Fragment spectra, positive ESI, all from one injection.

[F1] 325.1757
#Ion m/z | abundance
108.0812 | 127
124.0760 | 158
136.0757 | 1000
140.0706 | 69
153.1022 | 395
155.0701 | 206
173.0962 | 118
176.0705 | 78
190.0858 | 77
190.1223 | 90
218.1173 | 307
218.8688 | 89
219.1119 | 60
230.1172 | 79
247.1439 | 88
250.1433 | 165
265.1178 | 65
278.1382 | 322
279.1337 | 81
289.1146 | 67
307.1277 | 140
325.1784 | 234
Best ion formula, uncertain: C16H25N2O5+. (p = 0.60). Observed at 1.9 min.
Annotated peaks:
  108.0812 C7H10N+
  124.0760 C7H10NO+
  136.0757 C8H10NO+
  140.0706 C7H10NO2+
  153.1022 C8H13N2O+
  155.0701 C8H11O3+
  173.0962 C12H13O+
  176.0705 C10H10NO2+
  190.0858 C11H12NO2+
  190.1223 C12H16NO+
  218.1173 C13H16NO2+
  230.1172 C14H16NO2+
  247.1439 C14H19N2O2+
  279.1337 C14H19N2O4+
  325.1784 C16H25N2O5+ (precursor)

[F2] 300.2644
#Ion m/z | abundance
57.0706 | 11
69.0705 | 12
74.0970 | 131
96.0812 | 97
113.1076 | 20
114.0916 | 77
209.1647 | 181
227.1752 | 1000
Best ion formula, uncertain: C16H34N3O2+. (p = 0.67). Observed at 1.9 min.
Annotated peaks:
  74.0970 C4H12N+
  96.0812 C6H10N+
  114.0916 C6H12NO+
  227.1752 C12H23N2O2+

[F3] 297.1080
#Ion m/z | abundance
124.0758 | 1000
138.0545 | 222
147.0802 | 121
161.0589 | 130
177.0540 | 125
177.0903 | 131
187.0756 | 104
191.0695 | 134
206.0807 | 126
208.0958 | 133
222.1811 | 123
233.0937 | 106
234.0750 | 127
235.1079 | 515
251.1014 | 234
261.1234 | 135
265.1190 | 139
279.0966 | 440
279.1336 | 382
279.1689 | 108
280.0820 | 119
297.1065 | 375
Ion formula C13H17N2O6+; adduct and structure open. A better scan would help confirm this. Observed at 1.8 min.

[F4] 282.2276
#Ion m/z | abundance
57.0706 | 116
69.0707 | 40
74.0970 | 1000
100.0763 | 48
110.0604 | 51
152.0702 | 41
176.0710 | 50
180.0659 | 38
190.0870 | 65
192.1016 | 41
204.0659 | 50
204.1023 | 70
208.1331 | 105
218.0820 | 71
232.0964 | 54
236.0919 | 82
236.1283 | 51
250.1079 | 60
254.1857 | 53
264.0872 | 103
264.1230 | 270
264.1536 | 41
Fragments with one fitting formula: 74.0970 C4H12N+. Formula: undetermined. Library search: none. Observed at 1.8 min.

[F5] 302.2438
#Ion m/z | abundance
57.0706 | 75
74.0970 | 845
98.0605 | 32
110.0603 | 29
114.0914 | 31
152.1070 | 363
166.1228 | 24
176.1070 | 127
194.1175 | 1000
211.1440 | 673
Best ion formula, uncertain: C15H32N3O3+. This ion alone may not settle the call. Some main peaks are unassigned, so the spectrum may be mixed. Observed at 1.8 min.

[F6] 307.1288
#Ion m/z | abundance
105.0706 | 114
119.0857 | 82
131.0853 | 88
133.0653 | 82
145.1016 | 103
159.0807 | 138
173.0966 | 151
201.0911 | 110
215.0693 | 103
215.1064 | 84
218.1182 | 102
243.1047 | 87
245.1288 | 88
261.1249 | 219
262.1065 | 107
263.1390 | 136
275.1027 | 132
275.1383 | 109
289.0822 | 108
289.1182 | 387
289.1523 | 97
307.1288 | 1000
Best ion formula, uncertain: C15H19N2O5+. A better scan would help confirm this. (p = 0.81). Observed at 2.0 min.
Annotated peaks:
  105.0706 C8H9+
  119.0857 C9H11+
  131.0853 C10H11+
  133.0653 C9H9O+
  145.1016 C11H13+
  159.0807 C11H11O+
  173.0966 C12H13O+
  201.0911 C13H13O2+
  215.1064 C14H15O2+
  218.1182 C13H16NO2+
  245.1288 C14H17N2O2+
  261.1249 C14H17N2O3+
  263.1390 C14H19N2O3+
  275.1027 C14H15N2O4+
  289.1182 C15H17N2O4+
  307.1288 C15H19N2O5+ (precursor)

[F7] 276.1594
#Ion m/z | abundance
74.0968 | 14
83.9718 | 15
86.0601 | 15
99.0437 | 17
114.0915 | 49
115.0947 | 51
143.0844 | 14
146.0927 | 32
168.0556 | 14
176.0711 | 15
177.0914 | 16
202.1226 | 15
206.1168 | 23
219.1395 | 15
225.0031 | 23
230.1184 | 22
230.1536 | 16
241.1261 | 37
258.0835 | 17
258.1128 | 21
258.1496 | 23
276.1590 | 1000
C16H22NO3+; most likely C16H21NO3 as [M+H]+. No structure assigned. Observed at 1.8 min.

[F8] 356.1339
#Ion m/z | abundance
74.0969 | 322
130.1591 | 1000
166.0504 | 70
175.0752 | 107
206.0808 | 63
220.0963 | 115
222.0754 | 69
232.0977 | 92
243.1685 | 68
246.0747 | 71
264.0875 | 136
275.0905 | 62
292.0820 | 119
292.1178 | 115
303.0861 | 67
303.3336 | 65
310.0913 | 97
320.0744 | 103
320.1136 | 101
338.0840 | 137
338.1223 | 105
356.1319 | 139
C16H22NO8+; most likely C16H21NO8 as [M+H]+. No structure assigned. Observed at 1.9 min.

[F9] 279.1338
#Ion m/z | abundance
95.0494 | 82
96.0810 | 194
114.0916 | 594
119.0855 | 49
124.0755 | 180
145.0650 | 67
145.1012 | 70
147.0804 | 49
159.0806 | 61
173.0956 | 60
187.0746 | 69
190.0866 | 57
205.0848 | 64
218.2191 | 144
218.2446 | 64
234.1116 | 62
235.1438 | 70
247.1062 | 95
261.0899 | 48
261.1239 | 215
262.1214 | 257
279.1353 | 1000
Best ion formula, uncertain: C14H19N2O4+. (p = 0.84). Observed at 1.9 min.
Annotated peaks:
  95.0494 C6H7O+
  96.0810 C6H10N+
  114.0916 C6H12NO+
  119.0855 C9H11+
  124.0755 C7H10NO+
  145.0650 C10H9O+
  145.1012 C11H13+
  147.0804 C10H11O+
  159.0806 C11H11O+
  190.0866 C11H12NO2+
  235.1438 C13H19N2O2+
  261.1239 C14H17N2O3+
  279.1353 C14H19N2O4+ (precursor)

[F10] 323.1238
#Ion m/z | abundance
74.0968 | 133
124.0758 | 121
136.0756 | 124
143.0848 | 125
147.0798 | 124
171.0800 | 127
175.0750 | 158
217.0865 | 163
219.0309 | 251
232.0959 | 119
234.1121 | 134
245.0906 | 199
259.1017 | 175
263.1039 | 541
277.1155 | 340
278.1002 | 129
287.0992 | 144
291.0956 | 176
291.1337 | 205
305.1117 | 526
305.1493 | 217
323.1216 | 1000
Losses from the precursor: C2H4O2 to 263.1039. Fragments with one fitting formula: 136.0756 C8H10NO+, 124.0758 C7H10NO+, 74.0968 C4H12N+. Possible markers: 136.0756 (tyrosine immonium). Formula: undetermined. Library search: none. Observed at 2.1 min.

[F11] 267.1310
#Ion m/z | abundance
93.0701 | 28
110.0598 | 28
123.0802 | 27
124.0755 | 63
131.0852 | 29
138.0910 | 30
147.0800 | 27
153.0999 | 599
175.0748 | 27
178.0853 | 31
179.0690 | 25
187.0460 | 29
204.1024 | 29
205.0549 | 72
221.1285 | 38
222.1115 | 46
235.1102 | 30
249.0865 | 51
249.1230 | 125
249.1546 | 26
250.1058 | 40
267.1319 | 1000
Best ion formula, uncertain: C11H20N2NaO4+. (p = 0.70). Observed at 1.8 min.
Annotated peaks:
  93.0701 C7H9+
  110.0598 C6H8NO+
  123.0802 C8H11O+
  124.0755 C7H10NO+
  131.0852 C10H11+
  138.0910 C8H12NO+
  147.0800 C10H11O+
  153.0999 C6H14N2NaO+
  178.0853 C8H13NNaO2+
  179.0690 C8H12NaO3+
  222.1115 C10H17NNaO3+
  250.1058 C11H17NNaO4+
  267.1319 C11H20N2NaO4+ (precursor)

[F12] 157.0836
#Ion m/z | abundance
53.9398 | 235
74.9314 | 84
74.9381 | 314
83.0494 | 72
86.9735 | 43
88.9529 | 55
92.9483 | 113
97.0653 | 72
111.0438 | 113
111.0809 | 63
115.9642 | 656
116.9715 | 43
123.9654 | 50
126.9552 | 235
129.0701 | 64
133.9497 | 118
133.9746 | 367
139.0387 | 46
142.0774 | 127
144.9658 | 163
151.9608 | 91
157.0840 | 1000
Fragments with one fitting formula: 111.0438 C6H7O2+, 83.0494 C5H7O+. Formula: undetermined. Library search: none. Observed at 1.7 min.

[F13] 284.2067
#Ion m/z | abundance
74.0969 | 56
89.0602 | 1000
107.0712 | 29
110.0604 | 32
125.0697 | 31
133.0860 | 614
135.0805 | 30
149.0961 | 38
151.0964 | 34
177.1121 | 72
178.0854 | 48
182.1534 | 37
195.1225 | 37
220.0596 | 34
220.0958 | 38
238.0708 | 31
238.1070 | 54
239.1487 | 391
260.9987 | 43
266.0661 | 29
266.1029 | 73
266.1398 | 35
C12H30NO6+; most likely C12H26O6 as [M+NH4]+. No structure assigned. (p = 0.81). Observed at 1.8 min.
Annotated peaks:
  89.0602 C4H9O2+
  133.0860 C6H13O3+
  239.1487 C10H23O6+

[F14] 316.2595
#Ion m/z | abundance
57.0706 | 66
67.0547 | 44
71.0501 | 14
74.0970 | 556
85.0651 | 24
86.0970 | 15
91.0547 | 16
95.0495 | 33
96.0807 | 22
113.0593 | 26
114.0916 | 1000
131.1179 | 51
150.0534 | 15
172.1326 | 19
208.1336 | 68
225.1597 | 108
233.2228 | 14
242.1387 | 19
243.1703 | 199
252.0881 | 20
Ranked ion formulas (unconfirmed): C16H34N3O3+ 0.50. Top candidate: [M+H]+ of C16H33N3O3. Under C16H34N3O3+: main product ions: 243.1703 C12H23N2O3+, 131.1179 C6H15N2O+, 114.0916 C6H12NO+, 74.0970 C4H12N+, 67.0547 C5H7+, 57.0706 C4H9+. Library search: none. Observed at 2.0 min.

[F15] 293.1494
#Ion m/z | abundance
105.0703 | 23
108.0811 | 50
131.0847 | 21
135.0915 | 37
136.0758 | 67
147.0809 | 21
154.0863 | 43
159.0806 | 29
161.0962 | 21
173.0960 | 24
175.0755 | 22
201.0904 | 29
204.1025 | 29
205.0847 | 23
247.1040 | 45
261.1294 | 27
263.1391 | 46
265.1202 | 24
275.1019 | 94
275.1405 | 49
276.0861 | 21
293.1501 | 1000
Ion formula C15H21N2O4+; adduct and structure open. (p = 0.94). Observed at 1.8 min.
Annotated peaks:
  105.0703 C8H9+
  108.0811 C7H10N+
  135.0915 C8H11N2+
  136.0758 C8H10NO+
  147.0809 C10H11O+
  154.0863 C8H12NO2+
  159.0806 C11H11O+
  161.0962 C11H13O+
  173.0960 C12H13O+
  175.0755 C11H11O2+
  204.1025 C12H14NO2+
  263.1391 C14H19N2O3+
  275.1405 C15H19N2O3+
  293.1501 C15H21N2O4+ (precursor)

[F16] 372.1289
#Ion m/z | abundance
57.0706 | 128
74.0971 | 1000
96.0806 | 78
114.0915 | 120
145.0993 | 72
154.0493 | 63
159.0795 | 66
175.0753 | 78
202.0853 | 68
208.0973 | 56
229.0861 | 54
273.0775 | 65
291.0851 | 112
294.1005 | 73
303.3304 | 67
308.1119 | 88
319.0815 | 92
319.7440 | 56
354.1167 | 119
Best ion formula, uncertain: C16H22NO9+. A better scan would help confirm this. (p = 0.90). Observed at 2.0 min.
Annotated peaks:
  57.0706 C4H9+
  154.0493 C7H8NO3+
  175.0753 C11H11O2+
  208.0973 C11H14NO3+
  229.0861 C14H13O3+
  319.0815 C16H15O7+

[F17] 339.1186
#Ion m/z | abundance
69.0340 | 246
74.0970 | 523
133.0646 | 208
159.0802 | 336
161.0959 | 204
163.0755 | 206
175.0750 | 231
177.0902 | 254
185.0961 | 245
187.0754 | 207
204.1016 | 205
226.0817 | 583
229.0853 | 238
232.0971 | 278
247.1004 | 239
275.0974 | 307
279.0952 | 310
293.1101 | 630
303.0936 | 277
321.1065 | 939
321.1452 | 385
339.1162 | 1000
Fragments with one fitting formula: 74.0970 C4H12N+, 69.0340 C4H5O+. Formula: undetermined. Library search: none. Observed at 1.8 min.

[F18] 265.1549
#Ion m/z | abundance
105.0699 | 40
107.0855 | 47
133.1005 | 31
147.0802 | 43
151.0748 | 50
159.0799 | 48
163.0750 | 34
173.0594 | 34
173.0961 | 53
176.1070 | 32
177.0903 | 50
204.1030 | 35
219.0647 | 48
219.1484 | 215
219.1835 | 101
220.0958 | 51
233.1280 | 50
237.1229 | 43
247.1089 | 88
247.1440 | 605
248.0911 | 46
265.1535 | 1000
Losses from the precursor: H2O to 247.1440. Fragments with one fitting formula: 173.0961 C12H13O+, 107.0855 C8H11+, 105.0699 C8H9+. Formula: undetermined. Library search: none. Observed at 2.0 min.

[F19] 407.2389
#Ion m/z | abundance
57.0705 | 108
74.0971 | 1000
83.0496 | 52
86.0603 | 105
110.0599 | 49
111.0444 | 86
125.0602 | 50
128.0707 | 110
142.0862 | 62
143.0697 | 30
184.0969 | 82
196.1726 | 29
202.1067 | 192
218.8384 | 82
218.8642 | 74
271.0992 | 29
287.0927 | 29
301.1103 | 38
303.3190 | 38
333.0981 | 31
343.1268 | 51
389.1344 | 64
Best ion formula, uncertain: C18H35N2O8+. This ion alone may not settle the call. (p = 0.69). Observed at 2.0 min.
Annotated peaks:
  57.0705 C4H9+
  74.0971 C4H12N+
  83.0496 C5H7O+
  86.0603 C4H8NO+
  110.0599 C6H8NO+
  111.0444 C6H7O2+
  125.0602 C7H9O2+
  128.0707 C6H10NO2+
  142.0862 C7H12NO2+
  184.0969 C9H14NO3+

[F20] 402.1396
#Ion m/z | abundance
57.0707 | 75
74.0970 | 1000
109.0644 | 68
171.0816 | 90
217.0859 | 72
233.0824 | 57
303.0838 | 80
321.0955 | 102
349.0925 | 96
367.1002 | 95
Best ion formula, uncertain: C17H24NO10+. This ion alone may not settle the call. (p = 0.72). Observed at 2.0 min.
Annotated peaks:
  57.0707 C4H9+
  74.0970 C4H12N+
  109.0644 C7H9O+
  171.0816 C12H11O+
  217.0859 C13H13O3+
  233.0824 C13H13O4+
  349.0925 C17H17O8+

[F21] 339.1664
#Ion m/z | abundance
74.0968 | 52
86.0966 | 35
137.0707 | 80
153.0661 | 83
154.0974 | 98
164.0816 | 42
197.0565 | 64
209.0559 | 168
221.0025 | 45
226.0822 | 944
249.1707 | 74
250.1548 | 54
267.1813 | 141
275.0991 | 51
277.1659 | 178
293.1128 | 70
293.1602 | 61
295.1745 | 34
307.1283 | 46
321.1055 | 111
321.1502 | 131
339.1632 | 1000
Fragments with one fitting formula: 154.0974 C7H12N3O+, 153.0661 C7H9N2O2+, 74.0968 C4H12N+. Ranked ion formulas (unconfirmed): C15H23N4O5+ 0.44. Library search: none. Observed at 1.9 min.

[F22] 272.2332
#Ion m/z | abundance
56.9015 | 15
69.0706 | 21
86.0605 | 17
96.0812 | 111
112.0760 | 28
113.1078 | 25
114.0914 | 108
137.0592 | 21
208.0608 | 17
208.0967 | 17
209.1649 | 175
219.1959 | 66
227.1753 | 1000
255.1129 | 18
Losses from the precursor: C2H7N to 227.1753. Ranked ion formulas (unconfirmed): C14H30N3O2+ 0.77. Top candidate: [M+H]+ of C14H29N3O2. Under C14H30N3O2+: main product ions: 227.1753 C12H23N2O2+, 209.1649 C12H21N2O+, 114.0914 C6H12NO+, 96.0812 C6H10N+. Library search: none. Observed at 1.9 min.

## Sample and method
Source given for the study: environmental samples
MS platform: Q Exactive
Preparation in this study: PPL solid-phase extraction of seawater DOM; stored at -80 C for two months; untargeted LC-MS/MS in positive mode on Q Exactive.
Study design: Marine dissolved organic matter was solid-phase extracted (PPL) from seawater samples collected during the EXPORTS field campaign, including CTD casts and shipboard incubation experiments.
Sample: setting: shipboard incubation experiment; depth: 5m; material: seawater dissolved organic matter (PPL extract); method: LC-MS/MS positive mode, Q Exactive; time: start (T0)
Study: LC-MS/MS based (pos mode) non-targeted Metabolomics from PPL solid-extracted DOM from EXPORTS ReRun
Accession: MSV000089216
